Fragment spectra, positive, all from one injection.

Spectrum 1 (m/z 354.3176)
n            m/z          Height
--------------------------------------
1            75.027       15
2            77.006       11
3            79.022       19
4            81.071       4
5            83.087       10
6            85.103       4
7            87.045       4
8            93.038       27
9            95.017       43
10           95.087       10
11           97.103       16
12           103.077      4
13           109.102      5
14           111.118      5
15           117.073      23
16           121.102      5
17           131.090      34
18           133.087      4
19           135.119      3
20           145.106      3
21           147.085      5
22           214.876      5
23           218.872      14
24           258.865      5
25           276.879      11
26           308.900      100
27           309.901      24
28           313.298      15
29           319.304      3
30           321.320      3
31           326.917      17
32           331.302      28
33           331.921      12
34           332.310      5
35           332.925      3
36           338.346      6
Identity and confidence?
Low-mass fragments fit 111.118 C8H15+, 109.102 C8H13+, 97.103 C7H13+, 95.087 C7H11+, 83.087 C6H11+. It comes off at 471 s.

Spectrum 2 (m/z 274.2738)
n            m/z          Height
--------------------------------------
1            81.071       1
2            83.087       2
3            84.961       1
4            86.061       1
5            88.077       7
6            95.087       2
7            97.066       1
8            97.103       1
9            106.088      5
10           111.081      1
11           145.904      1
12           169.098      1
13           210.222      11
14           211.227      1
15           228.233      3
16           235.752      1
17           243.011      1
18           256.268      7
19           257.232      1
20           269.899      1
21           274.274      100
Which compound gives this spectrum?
Precursor loses C2H6O to 228.233. Low-mass fragments fit 106.088 C4H12NO2+, 88.077 C4H10NO+. Formula candidates: C16H36NO2+, score 0.48. It comes off at 472 s.

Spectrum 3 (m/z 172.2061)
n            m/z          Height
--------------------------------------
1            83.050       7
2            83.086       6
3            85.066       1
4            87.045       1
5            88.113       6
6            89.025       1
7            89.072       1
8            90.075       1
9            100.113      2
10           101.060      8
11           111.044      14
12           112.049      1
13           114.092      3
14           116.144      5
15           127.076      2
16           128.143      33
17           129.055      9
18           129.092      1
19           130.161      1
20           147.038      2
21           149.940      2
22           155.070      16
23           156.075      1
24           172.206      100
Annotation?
Best ion formula, uncertain: C11H26N+. The call may need more than this one scan. It comes off at 473 s.

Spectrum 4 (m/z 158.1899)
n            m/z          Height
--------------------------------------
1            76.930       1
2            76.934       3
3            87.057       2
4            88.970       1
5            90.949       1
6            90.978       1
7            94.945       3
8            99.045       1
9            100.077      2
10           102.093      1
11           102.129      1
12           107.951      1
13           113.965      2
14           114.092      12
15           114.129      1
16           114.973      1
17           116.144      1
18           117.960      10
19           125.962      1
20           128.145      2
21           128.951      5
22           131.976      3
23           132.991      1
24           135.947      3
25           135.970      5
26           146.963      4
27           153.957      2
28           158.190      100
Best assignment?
Reads as inorganic or metal-containing ion. A better scan would help confirm this. Confidence 0.75. It comes off at 476 s.

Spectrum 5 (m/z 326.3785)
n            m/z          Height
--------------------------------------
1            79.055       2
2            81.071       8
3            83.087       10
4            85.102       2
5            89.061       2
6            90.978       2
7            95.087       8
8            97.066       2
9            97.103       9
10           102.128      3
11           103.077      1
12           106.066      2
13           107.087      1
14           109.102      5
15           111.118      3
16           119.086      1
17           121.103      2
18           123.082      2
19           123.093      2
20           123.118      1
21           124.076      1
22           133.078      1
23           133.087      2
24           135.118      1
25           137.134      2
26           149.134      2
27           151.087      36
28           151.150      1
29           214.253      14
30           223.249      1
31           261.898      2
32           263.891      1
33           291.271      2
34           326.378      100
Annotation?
Best ion formula, uncertain: C22H48N+. The call may need more than this one scan. It comes off at 477 s.

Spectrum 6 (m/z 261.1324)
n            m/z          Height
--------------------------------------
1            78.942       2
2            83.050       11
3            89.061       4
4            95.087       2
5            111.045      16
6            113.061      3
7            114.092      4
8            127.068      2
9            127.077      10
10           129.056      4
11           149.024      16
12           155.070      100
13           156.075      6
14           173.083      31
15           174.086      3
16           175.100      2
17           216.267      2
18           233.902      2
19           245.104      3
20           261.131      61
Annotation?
Reads as magnesium adduct ion (MgC12H19N3O2+). Confidence 0.65. It comes off at 478 s.

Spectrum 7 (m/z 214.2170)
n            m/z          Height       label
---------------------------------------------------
1            83.050       1            C5H7O+
2            83.087       3            C6H11+
3            85.102       3            C6H13+
4            87.045       2
5            91.860       1
6            99.081       16           C6H11O+
7            106.120      1
8            111.046      5
9            116.145      24           C7H18N+
10           117.148      1
11           124.114      2
12           125.061      2
13           128.145      7            C8H18N+
14           129.056      2
15           130.123      15           C7H16NO+
16           133.932      2
17           144.157      1
18           151.942      2
19           153.056      1
20           155.072      7
21           157.028      3
22           190.929      1
23           198.224      4
24           214.217      100          C13H28NO+ precursor
Identity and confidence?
Likely formula C13H27NO ([M+H]+, ion C13H28NO+). A better scan would help confirm this. Confidence 0.91. It comes off at 479 s.

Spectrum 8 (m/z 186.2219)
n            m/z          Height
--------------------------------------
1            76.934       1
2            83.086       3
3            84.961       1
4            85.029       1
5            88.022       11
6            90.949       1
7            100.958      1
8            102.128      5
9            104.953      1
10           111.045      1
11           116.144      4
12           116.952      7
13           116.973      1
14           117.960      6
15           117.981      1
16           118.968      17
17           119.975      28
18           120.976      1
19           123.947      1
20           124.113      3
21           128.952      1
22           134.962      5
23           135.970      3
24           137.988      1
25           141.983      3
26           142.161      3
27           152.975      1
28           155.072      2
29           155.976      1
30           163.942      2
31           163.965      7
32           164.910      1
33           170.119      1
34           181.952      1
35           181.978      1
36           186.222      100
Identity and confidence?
Best ion formula, uncertain: C12H28N+. A better scan would help confirm this. It comes off at 480 s.

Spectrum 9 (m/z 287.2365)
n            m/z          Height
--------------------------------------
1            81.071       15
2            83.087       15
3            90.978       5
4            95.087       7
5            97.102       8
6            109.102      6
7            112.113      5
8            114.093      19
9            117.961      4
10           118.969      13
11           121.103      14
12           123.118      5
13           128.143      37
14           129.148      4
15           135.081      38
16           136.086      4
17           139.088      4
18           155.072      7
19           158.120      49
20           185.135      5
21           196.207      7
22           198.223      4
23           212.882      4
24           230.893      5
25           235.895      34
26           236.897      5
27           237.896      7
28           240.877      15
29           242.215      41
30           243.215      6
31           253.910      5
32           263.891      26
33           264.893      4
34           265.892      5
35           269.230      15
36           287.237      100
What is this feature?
Composition C20H31O+; not identified further. A better scan would help confirm this. Much of the strong signal is not assigned to this ion. It comes off at 486 s.

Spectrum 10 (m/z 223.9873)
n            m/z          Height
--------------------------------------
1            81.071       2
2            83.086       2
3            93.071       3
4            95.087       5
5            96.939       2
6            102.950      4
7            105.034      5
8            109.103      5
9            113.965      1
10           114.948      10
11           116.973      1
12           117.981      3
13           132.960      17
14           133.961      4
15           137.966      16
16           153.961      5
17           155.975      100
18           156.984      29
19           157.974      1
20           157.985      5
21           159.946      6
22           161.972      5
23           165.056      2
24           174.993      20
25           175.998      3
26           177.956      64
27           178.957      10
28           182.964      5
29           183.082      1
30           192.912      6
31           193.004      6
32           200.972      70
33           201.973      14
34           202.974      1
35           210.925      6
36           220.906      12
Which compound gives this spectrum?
Reads as inorganic or metal-containing ion. Confidence 0.80. It comes off at 490 s.

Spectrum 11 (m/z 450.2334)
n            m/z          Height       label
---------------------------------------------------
1            83.050       4
2            83.086       1
3            89.060       1
4            90.977       1
5            101.060      1
6            111.044      13           C6H7O2+
7            113.060      1
8            127.075      4
9            129.055      3
10           155.070      100          C8H11O3+
11           156.074      10
12           173.081      20           C8H13O4+
13           174.084      2
14           199.097      2
15           217.107      18           C10H17O5+
16           218.111      2
17           261.133      3
18           345.154      2
19           389.180      11           C18H29O9+
20           390.182      3
21           433.207      85           C20H33O10+
22           434.210      26
23           435.211      4
What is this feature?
[M+NH4]+ of C20H32O10, probably 1,4,7,14,17,20-hexaoxacyclohexacosane-8,13,21,26-tetrone, O=C1CCCCC(=O)OCCOCCOC(=O)CCCCC(=O)OCCOCCO1. Likely class: Carboxylic acids and derivatives. Confidence 0.74. It comes off at 492 s.
Chance of each structure for C20H32O10 [M+NH4]+: 1,4,7,14,17,20-hexaoxacyclohexacosane-8,13,21,26-tetrone, O=C1CCCCC(=O)OCCOCCOC(=O)CCCCC(=O)OCCOCCO1 (0.74) | other (0.26)

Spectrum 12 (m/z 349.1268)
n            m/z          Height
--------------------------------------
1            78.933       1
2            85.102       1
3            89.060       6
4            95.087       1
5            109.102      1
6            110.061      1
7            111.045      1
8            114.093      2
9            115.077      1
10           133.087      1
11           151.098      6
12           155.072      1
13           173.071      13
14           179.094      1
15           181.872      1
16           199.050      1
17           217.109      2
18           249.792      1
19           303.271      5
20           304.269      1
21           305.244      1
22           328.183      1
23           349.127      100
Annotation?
Low-mass fragments fit 109.102 C8H13+, 95.087 C7H11+, 89.060 C4H9O2+, 85.102 C6H13+. Commonly read as 89.060 (polyethylene glycol unit), though other structures fit. It comes off at 493 s.

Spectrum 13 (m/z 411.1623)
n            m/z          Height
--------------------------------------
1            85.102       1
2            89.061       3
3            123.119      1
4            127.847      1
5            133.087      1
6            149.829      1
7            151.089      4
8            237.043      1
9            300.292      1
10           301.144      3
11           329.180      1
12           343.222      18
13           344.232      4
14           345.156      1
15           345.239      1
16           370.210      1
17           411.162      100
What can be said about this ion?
Composition C18H28NaO9+; not identified further. This ion alone may not settle the call. It comes off at 494 s.

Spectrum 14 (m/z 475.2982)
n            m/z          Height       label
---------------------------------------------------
1            155.072      4
2            173.082      1
3            200.237      21
4            201.243      3
5            251.022      4
6            251.046      79           C12H12O4P+
7            252.050      11
8            307.109      69           C16H20O4P+
9            308.113      14
10           363.108      4
11           363.130      5
12           363.171      100          C20H28O4P+
13           364.175      30
14           365.183      1
15           395.123      1
16           419.234      16           C24H36O4P+
17           420.246      5
18           447.355      1
What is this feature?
Likely formula C28H43O4P ([M+H]+, ion C28H44O4P+). Confidence 0.90. It comes off at 495 s.
Chance of each structure for C28H43O4P [M+H]+: bis(2,4-ditert-butylphenyl) hydrogen phosphate, CC(C)(C)c1ccc(OP(=O)(O)Oc2ccc(C(C)(C)C)cc2C(C)(C)C)c(C(C)(C)C)c1 (0.30) | bis(2,6-ditert-butylphenyl) hydrogen phosphate, CC(C)(C)c1cccc(C(C)(C)C)c1OP(=O)(O)Oc1c(C(C)(C)C)cccc1C(C)(C)C (0.07) | CC(C)(C)CC(C)(C)c1ccc(OP(=O)(O)Oc2ccc(C(C)(C)CC(C)(C)C)cc2)cc1 (0.04) | bis(3,5-ditert-butylphenyl) hydrogen phosphate, CC(C)(C)c1cc(OP(=O)(O)Oc2cc(C(C)(C)C)cc(C(C)(C)C)c2)cc(C(C)(C)C)c1 (0.03) | other (0.56)

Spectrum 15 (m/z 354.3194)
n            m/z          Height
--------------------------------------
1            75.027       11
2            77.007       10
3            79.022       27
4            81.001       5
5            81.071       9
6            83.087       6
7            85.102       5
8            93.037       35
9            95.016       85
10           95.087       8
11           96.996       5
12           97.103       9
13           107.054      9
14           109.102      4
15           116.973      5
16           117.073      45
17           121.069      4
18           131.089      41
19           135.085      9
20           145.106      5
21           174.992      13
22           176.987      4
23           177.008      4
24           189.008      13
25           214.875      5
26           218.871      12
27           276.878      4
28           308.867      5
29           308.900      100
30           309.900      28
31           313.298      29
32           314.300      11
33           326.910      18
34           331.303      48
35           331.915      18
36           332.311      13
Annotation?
Low-mass fragments fit 97.103 C7H13+, 95.087 C7H11+, 83.087 C6H11+, 81.071 C6H9+. It comes off at 495 s.

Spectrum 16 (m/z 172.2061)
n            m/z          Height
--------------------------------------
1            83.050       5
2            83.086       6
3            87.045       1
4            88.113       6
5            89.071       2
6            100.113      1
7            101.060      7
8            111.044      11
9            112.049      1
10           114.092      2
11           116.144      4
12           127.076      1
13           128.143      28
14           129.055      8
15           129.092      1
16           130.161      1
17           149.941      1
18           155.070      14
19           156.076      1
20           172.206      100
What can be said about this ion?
Best ion formula, uncertain: C11H26N+. The call may need more than this one scan. It comes off at 495 s.

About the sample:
Species: Homo sapiens
Mass spectrometer: Q Exactive
Preparation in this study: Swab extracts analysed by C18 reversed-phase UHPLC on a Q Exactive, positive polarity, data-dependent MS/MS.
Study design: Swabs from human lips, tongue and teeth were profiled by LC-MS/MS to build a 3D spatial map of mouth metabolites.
Material: mouth swab
Method: C18 RP-UHPLC, Q Exactive, positive mode
Data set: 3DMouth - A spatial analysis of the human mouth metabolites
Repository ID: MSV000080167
